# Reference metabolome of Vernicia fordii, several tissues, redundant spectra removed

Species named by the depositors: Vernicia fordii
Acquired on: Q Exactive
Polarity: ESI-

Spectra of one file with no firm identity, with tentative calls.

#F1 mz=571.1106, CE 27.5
strong (>30%): 300.9996 571.1105 [C27H23O14- precursor]
medium (5-30%): 123.0080 125.0237 [C6H5O3-] 169.0137 [C7H5O5-] 201.0189 229.0145 257.0097 275.0204 [C13H7O7-] 302.0030
weak (<5%): 95.0128 173.0237 185.0240 203.0349 [C11H7O4-] 231.0301 245.0093 283.9971 299.9919
What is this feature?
Likely formula C27H24O14 ([M-H]-, ion C27H23O14-). Likely class: Tannins. Estimated probability 0.78.

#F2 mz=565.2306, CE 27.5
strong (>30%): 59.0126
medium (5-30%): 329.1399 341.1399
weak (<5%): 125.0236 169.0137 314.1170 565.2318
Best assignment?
Formula candidates: C29H33N4O8- 0.15.

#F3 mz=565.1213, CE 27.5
strong (>30%): 312.9998 328.0231 343.0467 [C17H11O8-]
medium (5-30%): 59.0127 269.9807 285.0049 297.9762 314.0052 329.0292 344.0497
weak (<5%): 298.9818 353.0307
What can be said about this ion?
Tentatively TMEG, COc1cc2c(=O)oc3c(OC)c(OC4OC(CO)C(O)C(O)C4O)cc4c(=O)oc(c1OC)c2c34 or a related isomer (C23H22O13, [M+CH3COO]-). Estimated probability 0.51.
Chance of each structure for C23H22O13 [M+CH3COO]-: TMEG, COc1cc2c(=O)oc3c(OC)c(OC4OC(CO)C(O)C(O)C4O)cc4c(=O)oc(c1OC)c2c34 0.13; COc1cc2c(=O)oc3c(OC)c(OC4C(O)C(O)OC(CO)C4O)cc4c(=O)oc(c1OC)c2c34 0.06; COc1cc2c(=O)oc3c(OC)c(OC4OC(OC)C(O)C(O)C4O)cc4c(=O)oc(c1OC)c2c34 0.03; none of these 0.78

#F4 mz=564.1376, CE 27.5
strong (>30%): 59.0127 125.0237 [C6H5O3-] 169.0138 [C7H5O5-] 564.1368 [C25H26NO14- precursor]
medium (5-30%): 71.0127 107.0129 123.0081 151.0031 168.0061 313.0571 [C13H13O9-] 329.1401 [C19H21O5-] 394.1150 [C18H20NO9- (C7H6O5 lost)] 412.1255 [C18H22NO10- (C7H4O4 lost)]
weak (<5%): 101.0234 139.0030 140.0111 295.0462 [C13H11O8-] 341.1400 [C20H21O5-]
Annotation?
Likely formula C25H27NO14 ([M-H]-, ion C25H26NO14-). Estimated probability 0.96.

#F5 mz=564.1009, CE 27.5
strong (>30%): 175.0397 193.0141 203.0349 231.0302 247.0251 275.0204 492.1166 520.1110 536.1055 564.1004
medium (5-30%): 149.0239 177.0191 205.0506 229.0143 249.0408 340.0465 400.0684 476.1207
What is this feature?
Neutral losses: CO to 536.1055, CO2 to 520.1110. Formula candidates: C24H22NO15- 0.50.

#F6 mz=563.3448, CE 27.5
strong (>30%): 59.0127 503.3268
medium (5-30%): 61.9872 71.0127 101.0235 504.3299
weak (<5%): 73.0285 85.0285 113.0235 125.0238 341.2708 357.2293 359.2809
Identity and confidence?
Formula candidates: C29H47N4O7- 0.17.

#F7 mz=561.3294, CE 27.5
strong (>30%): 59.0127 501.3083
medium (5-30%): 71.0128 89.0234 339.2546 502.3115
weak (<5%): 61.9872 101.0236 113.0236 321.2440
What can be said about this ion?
Neutral losses: C2H4O2 to 501.3083. Formula candidates: C29H45N4O7- 0.15.

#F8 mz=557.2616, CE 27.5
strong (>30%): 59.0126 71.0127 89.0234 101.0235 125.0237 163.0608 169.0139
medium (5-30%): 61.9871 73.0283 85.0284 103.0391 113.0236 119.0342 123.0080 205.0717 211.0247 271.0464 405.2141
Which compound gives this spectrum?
Formula candidates: C28H37N4O8- 0.09.

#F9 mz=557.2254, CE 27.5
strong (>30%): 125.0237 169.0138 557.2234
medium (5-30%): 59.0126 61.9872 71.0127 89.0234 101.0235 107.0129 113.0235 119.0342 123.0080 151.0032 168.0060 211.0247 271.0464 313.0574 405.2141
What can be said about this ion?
Formula candidates: C27H33N4O9- 0.20.

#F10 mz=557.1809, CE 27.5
strong (>30%): 125.0237 [C6H5O3-] 150.0318 [C8H6O3-•] 165.0554 [C9H9O3-] 169.0139 [C7H5O5-] 211.0248 [C9H7O6-] 271.0466 [C11H11O8-] 331.0678 [C13H15O10-] 361.1667 [C20H25O6- (C6H9ClO5 lost)] 509.2194 521.2051 [C26H33O11- (HCl lost)]
medium (5-30%): 96.9592 121.0288 [C7H5O2-] 122.0368 [C7H6O2-•] 149.0240 [C8H5O3-] 149.0601 [C9H9O2-] 168.0059 [C7H4O5-•] 195.0663 [C10H11O4-] 522.2111
Identity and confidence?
Tentative composition C26H34ClO11-. Estimated probability 0.63.

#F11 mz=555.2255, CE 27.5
strong (>30%): 149.0239 [C8H5O3-] 150.0317 [C8H6O3-•] 165.0553 [C9H9O3-] 195.0661 [C10H11O4-] 507.2036 [C29H31O8- (CH4O2 lost)]
medium (5-30%): 59.0126 121.0288 [C7H5O2-] 122.0368 125.0237 [C6H5O3-] 164.0475 [C9H8O3-•] 169.0140 [C7H5O5-] 297.1138 [C18H17O4-] 329.1401 [C19H21O5-] 341.1402 [C20H21O5-] 477.1930 [C28H29O7- (C2H6O3 lost)] 508.2069 555.2233 [C30H35O10- precursor]
weak (<5%): 96.9591
Identity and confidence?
Tentatively COc1cc(C(O)C(CO)Oc2ccc(C3Oc4c(OC)cc(CCCO)cc4C3CO)cc2OC)ccc1O or a related isomer (C30H36O10, [M-H]-). Estimated probability 0.52.
Chance of each structure for C30H36O10 [M-H]-: COc1cc(C(O)C(CO)Oc2ccc(C3Oc4c(OC)cc(CCCO)cc4C3CO)cc2OC)ccc1O 0.33; COc1cc(CC2COC(c3ccc(OC(CO)C(O)c4ccc(O)c(OC)c4)c(OC)c3)C2CO)ccc1O 0.09; COc1cc(C(O)C(CO)Oc2ccc(C3c4cc(O)c(OC)cc4CC(CO)C3CO)cc2OC)ccc1O 0.04; none of these 0.54

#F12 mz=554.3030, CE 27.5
strong (>30%): 279.2335 [C18H31O2-] 504.3109
medium (5-30%): 59.0126 78.9580 280.2366 505.3147
weak (<5%): 61.9872 242.0796
Annotation?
Probably LPC 18:2, C26H50NO7P, as [M+Cl]-. Estimated probability 0.71.

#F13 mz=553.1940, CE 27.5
strong (>30%): 123.0080 139.0030 166.9981 169.0138 [C7H5O5-] 535.1832 [C26H31O12- (H2O lost)] 553.1949 [C26H33O13- precursor]
medium (5-30%): 67.0178 88.9870 95.0128 111.0080 [C5H3O3-] 125.0237 [C6H5O3-] 168.0052 185.0087 [C7H5O6-] 211.0246 [C9H7O6-] 271.0487 316.0229 [C15H8O8-•] 463.0870 536.1865
What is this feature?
Tentative composition C26H33O13-. Estimated probability 0.79.

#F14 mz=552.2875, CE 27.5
strong (>30%): 277.2179 [C18H29O2-] 502.2955
medium (5-30%): 61.9872 78.9580 278.2214 503.2987
weak (<5%): 242.0802
Identity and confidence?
A weak lead: LPC 18:3, C26H48NO7P, [M+Cl]-. Estimated probability 0.60.

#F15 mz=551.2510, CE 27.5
strong (>30%): 145.0289 [C9H5O2-] 551.2510 [C28H39O11- precursor]
medium (5-30%): 117.0338 [C8H5O-] 119.0494 [C8H7O-] 161.0604 [C10H9O2-] 163.0396 [C9H7O3-] 205.0504 [C11H9O4-] 300.9993
weak (<5%): 59.0126 71.0128 125.0237 146.0321 169.0137 177.0552 265.0721
Identity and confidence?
Tentative composition C28H39O11-. Estimated probability 0.65.

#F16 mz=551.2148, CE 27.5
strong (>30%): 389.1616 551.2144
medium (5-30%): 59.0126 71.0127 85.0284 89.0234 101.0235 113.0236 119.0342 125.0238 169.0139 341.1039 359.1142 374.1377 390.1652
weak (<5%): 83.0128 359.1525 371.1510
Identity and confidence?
Neutral losses: C6H10O5 to 389.1616. Formula candidates: C28H31N4O8- 0.15.

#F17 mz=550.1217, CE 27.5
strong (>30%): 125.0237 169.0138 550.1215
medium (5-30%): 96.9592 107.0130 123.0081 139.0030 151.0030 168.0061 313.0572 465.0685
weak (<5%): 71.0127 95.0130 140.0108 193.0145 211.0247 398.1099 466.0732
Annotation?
Formula candidates: C16H30N3O14P2- 0.10.

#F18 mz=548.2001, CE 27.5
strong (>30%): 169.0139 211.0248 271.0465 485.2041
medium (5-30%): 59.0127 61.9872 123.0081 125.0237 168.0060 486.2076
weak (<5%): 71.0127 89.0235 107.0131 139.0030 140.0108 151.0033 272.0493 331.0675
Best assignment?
Unassigned.

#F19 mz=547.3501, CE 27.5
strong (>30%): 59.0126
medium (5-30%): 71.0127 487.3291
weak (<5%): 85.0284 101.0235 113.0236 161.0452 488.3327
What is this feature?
Neutral losses: C2H4O2 to 487.3291. Formula candidates: C29H47N4O6- 0.16.

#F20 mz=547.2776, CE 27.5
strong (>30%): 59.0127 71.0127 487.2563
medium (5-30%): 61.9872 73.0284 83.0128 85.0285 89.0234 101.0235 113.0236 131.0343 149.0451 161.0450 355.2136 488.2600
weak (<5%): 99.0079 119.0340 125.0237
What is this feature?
Neutral losses: C2H4O2 to 487.2563. Formula candidates: C27H39N4O8- 0.09.

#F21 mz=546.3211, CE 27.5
strong (>30%): 349.2753 [C22H37O3- (C5H12NO5P lost)]
medium (5-30%): 59.0126 78.9579 350.2784 546.3212 [C27H49NO8P- precursor]
weak (<5%): 140.0113 214.0482
Best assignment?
Likely formula C27H50NO8P ([M-H]-, ion C27H49NO8P-). Likely class: Glycerophospholipids. Estimated probability 0.96.
Chance of each structure for C27H50NO8P [M-H]-: CCCCCc1oc(CCCCCCCCCCC(=O)OCC(O)COP(=O)(O)OCCN)c(C)c1C (in silico) 0.09; CCCCCc1oc(CCCCCCCCCCC(=O)OC(CO)COP(=O)(O)OCCN)c(C)c1C (in silico) 0.04; none of these 0.87

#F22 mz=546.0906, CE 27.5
strong (>30%): 300.9996 546.0904 [C24H20NO14- precursor]
medium (5-30%): 201.0194 229.0145 257.0096 275.0205 [C13H7O7-] 299.9914 302.0031
weak (<5%): 123.0080 173.0242 185.0240 203.0349 [C11H7O4-] 231.0306 245.0089 258.0171 276.0236 283.9970 502.0989
Best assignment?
Tentatively C=C(C#N)COC1OC2COC(=O)c3cc(O)c(O)c(O)c3-c3c(cc(O)c(O)c3O)C(=O)OC(C2O)C1O or a related isomer (C24H21NO14, [M-H]-). Estimated probability 0.50.
Chance of each structure for C24H21NO14 [M-H]-: C=C(C#N)COC1OC2COC(=O)c3cc(O)c(O)c(O)c3-c3c(cc(O)c(O)c3O)C(=O)OC(C2O)C1O 0.18; C=C(C#N)COC1OC2COC(=O)c3cc(O)c(O)c(O)c3-c3c(cc(O)c(O)c3O)C(=O)OC2C(O)C1O 0.09; none of these 0.73

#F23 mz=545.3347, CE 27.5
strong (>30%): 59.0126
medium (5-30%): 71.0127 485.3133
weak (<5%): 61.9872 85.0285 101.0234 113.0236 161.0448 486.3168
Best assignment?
Neutral losses: C2H4O2 to 485.3133. Formula candidates: C29H45N4O6- 0.16.

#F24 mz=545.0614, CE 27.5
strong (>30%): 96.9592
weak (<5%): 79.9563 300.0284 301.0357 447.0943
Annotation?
Likely inorganic or metal-containing ion. Estimated probability 0.80.

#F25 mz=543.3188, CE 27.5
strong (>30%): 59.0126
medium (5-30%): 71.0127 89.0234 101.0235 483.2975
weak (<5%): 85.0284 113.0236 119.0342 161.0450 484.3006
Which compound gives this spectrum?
Neutral losses: C2H4O2 to 483.2975. Formula candidates: C29H43N4O6- 0.15.
